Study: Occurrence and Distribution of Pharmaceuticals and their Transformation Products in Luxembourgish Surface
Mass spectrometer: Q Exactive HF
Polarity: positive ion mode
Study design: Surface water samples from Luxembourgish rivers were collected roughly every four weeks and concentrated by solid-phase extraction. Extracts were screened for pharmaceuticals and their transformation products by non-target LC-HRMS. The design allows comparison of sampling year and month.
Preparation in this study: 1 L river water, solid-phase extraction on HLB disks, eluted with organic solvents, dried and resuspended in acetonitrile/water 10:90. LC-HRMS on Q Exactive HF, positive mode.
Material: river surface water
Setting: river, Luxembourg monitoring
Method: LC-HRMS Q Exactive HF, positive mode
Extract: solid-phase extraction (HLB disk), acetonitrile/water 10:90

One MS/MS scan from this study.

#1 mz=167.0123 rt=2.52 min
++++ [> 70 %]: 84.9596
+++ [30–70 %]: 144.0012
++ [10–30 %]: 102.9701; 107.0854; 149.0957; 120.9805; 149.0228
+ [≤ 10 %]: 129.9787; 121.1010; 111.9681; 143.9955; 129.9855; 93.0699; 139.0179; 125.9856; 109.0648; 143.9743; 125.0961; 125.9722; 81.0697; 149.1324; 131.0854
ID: Reads as inorganic or metal-containing ion. This scan alone may not settle the call. Confidence 0.78.
